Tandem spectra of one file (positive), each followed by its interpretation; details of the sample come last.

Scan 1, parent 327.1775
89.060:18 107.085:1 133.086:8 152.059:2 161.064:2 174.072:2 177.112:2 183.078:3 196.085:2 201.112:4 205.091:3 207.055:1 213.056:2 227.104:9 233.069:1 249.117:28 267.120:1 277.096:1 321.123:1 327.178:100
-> C15H28NaO6+; most likely C15H28O6 as [M+Na]+. No structure assigned. This scan alone may not settle the call. RT 230 s.
Annotated peaks: 89.060 C4H9O2+ | 177.112 C8H17O4+ | 201.112 C10H17O4+ | 327.178 precursor

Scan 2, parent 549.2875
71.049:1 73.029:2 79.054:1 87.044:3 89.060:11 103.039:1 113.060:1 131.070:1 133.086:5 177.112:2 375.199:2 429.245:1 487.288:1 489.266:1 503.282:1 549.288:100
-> [M+Na]+ of C24H46O12; best candidate, uncertain: O=C(CCCCCCC(=O)OCCOCCOCCOCCO)OCCOCCOCCOCCO. This ion alone may not settle the call. RT 224 s.
Annotated peaks: 71.049 C4H7O+ | 73.029 C3H5O2+ | 79.054 C6H7+ | 87.044 C4H7O2+ | 89.060 C4H9O2+ | 103.039 C4H7O3+ | 113.060 C6H9O2+ | 131.070 C6H11O3+ | 177.112 C8H17O4+ | 375.199 C16H32NaO8+ | 429.245 C20H38NaO8+ | 487.288 C23H44NaO9+ | 489.266 C22H42NaO10+ | 503.282 C23H44NaO10+ | 549.288 precursor

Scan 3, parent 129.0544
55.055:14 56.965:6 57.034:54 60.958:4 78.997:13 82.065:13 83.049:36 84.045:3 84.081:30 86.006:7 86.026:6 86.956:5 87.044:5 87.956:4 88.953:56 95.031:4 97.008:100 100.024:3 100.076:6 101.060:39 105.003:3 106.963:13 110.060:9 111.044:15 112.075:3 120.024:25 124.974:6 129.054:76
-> Losses from the precursor: H2O to 111.044, CO to 101.060, CH2O2 to 83.049, C2H2O3 to 55.055. Low-mass fragments fit 111.044 C6H7O2+, 101.060 C5H9O2+, 83.049 C5H7O+, 57.034 C3H5O+, 55.055 C4H7+. RT 216 s.

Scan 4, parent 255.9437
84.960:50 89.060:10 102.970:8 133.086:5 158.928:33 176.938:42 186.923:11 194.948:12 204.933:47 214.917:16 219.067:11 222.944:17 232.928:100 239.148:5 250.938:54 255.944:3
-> Reads as inorganic or metal-containing ion. RT 242 s.

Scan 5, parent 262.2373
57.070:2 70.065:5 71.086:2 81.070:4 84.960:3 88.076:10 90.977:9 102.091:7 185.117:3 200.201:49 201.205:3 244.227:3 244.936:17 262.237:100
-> [M+H]+ of C14H31NO3; best candidate, uncertain: 2-[2-(2-hydroxyethoxy)ethyl-octylamino]ethanol, CCCCCCCCN(CCO)CCOCCO. RT 221 s.
Candidates for C14H31NO3 [M+H]+, with the chance of each: 2-[2-(2-hydroxyethoxy)ethyl-octylamino]ethanol, CCCCCCCCN(CCO)CCOCCO, p=0.66 | not listed, p=0.34
Annotated peaks: 57.070 C4H9+ | 70.065 C4H8N+ | 71.086 C5H11+ | 81.070 C6H9+ | 88.076 C4H10NO+ | 102.091 C5H12NO+ | 200.201 C12H26NO+ | 244.227 C14H30NO2+ | 262.237 precursor

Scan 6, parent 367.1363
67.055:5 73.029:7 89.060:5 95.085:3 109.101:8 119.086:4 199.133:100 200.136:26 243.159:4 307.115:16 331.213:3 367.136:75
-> C16H24NaO8+; most likely C16H24O8 as [M+Na]+. No structure assigned. RT 236 s.
Annotated peaks: 67.055 C5H7+ | 73.029 C3H5O2+ | 89.060 C4H9O2+ | 109.101 C8H13+ | 199.133 C11H19O3+ | 307.115 C14H20NaO6+ | 367.136 precursor

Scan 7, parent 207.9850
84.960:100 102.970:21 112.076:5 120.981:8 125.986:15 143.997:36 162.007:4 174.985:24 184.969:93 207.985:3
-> Reads as inorganic or metal-containing ion. RT 236 s.

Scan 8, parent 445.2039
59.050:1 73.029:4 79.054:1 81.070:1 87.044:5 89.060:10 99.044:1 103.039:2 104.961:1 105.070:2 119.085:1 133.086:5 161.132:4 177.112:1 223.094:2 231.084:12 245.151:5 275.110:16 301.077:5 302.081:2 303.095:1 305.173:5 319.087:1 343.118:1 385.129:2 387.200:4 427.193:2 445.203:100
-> C19H34NaO10+; most likely C19H34O10 as [M+Na]+. No structure assigned. RT 233 s.
Annotated peaks: 59.050 C3H7O+ | 73.029 C3H5O2+ | 79.054 C6H7+ | 81.070 C6H9+ | 87.044 C4H7O2+ | 89.060 C4H9O2+ | 99.044 C5H7O2+ | 103.039 C4H7O3+ | 105.070 C8H9+ | 119.085 C9H11+ | 161.132 C12H17+ | 177.112 C8H17O4+ | 223.094 C10H16NaO4+ | 231.084 C8H16NaO6+ | 245.151 C14H22NaO2+ | 275.110 C10H20NaO7+ | 305.173 C16H26NaO4+ | 427.193 C19H32NaO9+ | 445.203 precursor

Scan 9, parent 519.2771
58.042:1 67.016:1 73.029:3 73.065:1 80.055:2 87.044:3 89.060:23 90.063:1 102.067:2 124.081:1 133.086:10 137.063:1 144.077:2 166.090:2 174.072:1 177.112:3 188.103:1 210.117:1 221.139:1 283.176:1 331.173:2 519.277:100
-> C23H44NaO11+; most likely C23H44O11 as [M+Na]+. No structure assigned. This ion alone may not settle the call. RT 237 s.
Annotated peaks: 67.016 C2H4NaO+ | 73.029 C3H5O2+ | 73.065 C4H9O+ | 87.044 C4H7O2+ | 89.060 C4H9O2+ | 177.112 C8H17O4+ | 221.139 C10H21O5+ | 331.173 C14H28NaO7+ | 519.277 precursor

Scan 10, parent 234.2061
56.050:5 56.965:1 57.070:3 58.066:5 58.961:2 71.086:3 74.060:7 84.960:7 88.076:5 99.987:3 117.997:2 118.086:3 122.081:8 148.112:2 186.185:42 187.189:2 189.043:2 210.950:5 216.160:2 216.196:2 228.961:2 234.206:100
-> C12H28NO3+; most likely C12H27NO3 as [M+H]+. No structure assigned. This scan alone may not settle the call. RT 223 s.
Candidates for C12H27NO3 [M+H]+, with the chance of each: N,N-bis(2-hydroxyethyl)octan-1-amine oxide, CCCCCCCC[N+]([O-])(CCO)CCO, p=0.47 | CCCCC(CC)C[N+]([O-])(CCO)CCO (in silico), p=0.03 | not listed, p=0.50
Annotated peaks: 56.050 C3H6N+ | 57.070 C4H9+ | 58.066 C3H8N+ | 71.086 C5H11+ | 74.060 C3H8NO+ | 88.076 C4H10NO+ | 118.086 C5H12NO2+ | 122.081 C4H12NO3+ | 186.185 C11H24NO+ | 234.206 precursor

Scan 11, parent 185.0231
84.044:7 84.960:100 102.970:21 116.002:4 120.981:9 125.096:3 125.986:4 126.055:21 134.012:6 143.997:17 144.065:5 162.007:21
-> Probably not a sample metabolite as such: calcium adduct ion, CaC5H9N2O3+. RT 216 s.

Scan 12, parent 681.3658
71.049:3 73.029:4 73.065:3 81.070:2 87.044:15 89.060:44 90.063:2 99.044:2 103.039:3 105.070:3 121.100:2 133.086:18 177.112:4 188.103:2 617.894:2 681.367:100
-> C30H58NaO15+; most likely C30H58O15 as [M+Na]+. No structure assigned. This ion alone may not settle the call. RT 234 s.
Annotated peaks: 71.049 C4H7O+ | 73.029 C3H5O2+ | 73.065 C4H9O+ | 87.044 C4H7O2+ | 89.060 C4H9O2+ | 99.044 C5H7O2+ | 103.039 C4H7O3+ | 105.070 C8H9+ | 177.112 C8H17O4+ | 681.367 precursor

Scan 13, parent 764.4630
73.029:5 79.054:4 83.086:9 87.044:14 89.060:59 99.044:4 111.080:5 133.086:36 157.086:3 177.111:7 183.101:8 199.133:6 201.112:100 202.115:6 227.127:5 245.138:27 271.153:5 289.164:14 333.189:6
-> Best ion formula, uncertain: C34H70NO17+. RT 240 s.
Candidates for C34H66O17 [M+NH4]+, with the chance of each: O=C(O)CCCCCCC(=O)OCCOCCOCCOCCOCCOCCOCCOCCOCCOCCOCCOCCOCCO (in silico), p=0.17 | not listed, p=0.83
Annotated peaks: 73.029 C3H5O2+ | 79.054 C6H7+ | 83.086 C6H11+ | 87.044 C4H7O2+ | 89.060 C4H9O2+ | 111.080 C7H11O+ | 177.111 C8H17O4+ | 183.101 C10H15O3+ | 199.133 C11H19O3+ | 201.112 C10H17O4+ | 227.127 C12H19O4+ | 245.138 C12H21O5+ | 271.153 C14H23O5+ | 289.164 C14H25O6+ | 333.189 C16H29O7+

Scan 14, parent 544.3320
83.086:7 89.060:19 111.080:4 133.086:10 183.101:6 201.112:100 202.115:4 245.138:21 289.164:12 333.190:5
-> [M+NH4]+ of C24H46O12; best candidate, uncertain: O=C(CCCCCCC(=O)OCCOCCOCCOCCO)OCCOCCOCCOCCO. Class: Fatty Acyls. RT 223 s.
Candidates for C24H46O12 [M+NH4]+, with the chance of each: O=C(CCCCCCC(=O)OCCOCCOCCOCCO)OCCOCCOCCOCCO, p=0.62 | not listed, p=0.38
Annotated peaks: 83.086 C6H11+ | 89.060 C4H9O2+ | 111.080 C7H11O+ | 183.101 C10H15O3+ | 201.112 C10H17O4+ | 245.138 C12H21O5+ | 289.164 C14H25O6+

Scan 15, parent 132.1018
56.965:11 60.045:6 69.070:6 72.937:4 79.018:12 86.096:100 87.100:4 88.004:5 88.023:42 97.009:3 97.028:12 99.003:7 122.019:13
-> Tentatively Leucine, CC(C)CC(N)C(=O)O or a related isomer (C6H13NO2, [M+H]+). Class: Carboxylic acids and derivatives. RT 245 s.
Candidates for C6H13NO2 [M+H]+, with the chance of each: Leucine, CC(C)CC(N)C(=O)O, p=0.50 | Isoleucine, CCC(C)C(N)C(=O)O, p=0.08 | Norleucine, CCCCC(N)C(=O)O, p=0.03 | not listed, p=0.39
Annotated peaks: 60.045 C2H6NO+ | 69.070 C5H9+ | 86.096 C5H12N+

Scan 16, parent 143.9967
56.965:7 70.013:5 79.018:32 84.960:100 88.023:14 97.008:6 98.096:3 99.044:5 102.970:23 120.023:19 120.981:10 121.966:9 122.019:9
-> Reads as inorganic or metal-containing ion. This scan alone may not settle the call. RT 219 s.

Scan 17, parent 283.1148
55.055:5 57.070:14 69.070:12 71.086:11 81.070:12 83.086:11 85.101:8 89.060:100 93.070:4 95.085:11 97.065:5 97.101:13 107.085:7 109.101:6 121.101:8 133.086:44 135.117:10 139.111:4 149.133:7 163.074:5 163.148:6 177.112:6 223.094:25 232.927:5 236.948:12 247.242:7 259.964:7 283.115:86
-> C12H20NaO6+; most likely C12H20O6 as [M+Na]+. No structure assigned. RT 221 s.
Annotated peaks: 55.055 C4H7+ | 57.070 C4H9+ | 69.070 C5H9+ | 71.086 C5H11+ | 81.070 C6H9+ | 83.086 C6H11+ | 85.101 C6H13+ | 89.060 C4H9O2+ | 93.070 C7H9+ | 95.085 C7H11+ | 97.065 C6H9O+ | 97.101 C7H13+ | 107.085 C8H11+ | 109.101 C8H13+ | 121.101 C9H13+ | 135.117 C10H15+ | 139.111 C9H15O+ | 177.112 C8H17O4+ | 223.094 C10H16NaO4+ | 283.115 precursor

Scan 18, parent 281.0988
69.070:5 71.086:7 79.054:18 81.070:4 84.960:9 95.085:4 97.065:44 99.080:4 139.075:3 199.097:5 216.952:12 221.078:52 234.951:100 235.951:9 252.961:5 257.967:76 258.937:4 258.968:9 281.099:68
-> C12H18NaO6+; most likely C12H18O6 as [M+Na]+. No structure assigned. Some main peaks are unassigned, so the spectrum may be mixed. RT 233 s.

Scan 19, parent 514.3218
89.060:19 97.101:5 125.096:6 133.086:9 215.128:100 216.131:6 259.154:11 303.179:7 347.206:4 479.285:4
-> C23H48NO11+; most likely C23H44O11 as [M+NH4]+. No structure assigned. RT 237 s.
Candidates for C23H44O11 [M+NH4]+, with the chance of each: O=C(O)CCCCCCCC(=O)OCCOCCOCCOCCOCCOCCOCCO (in silico), p=0.15 | O=C(CCCCCCCC(=O)OCCOCCOCCOCCO)OCCOCCOCCO (in silico), p=0.07 | not listed, p=0.78
Annotated peaks: 89.060 C4H9O2+ | 97.101 C7H13+ | 125.096 C8H13O+ | 215.128 C11H19O4+ | 259.154 C13H23O5+

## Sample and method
Species: Homo sapiens
Mass spectrometer: Q Exactive
Study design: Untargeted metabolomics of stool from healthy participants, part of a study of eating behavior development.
Run details: method: C18 RP-UHPLC, Q Exactive, positive mode; clinical group: healthy; material: stool; extract: ethanol-water (9:1)
Project: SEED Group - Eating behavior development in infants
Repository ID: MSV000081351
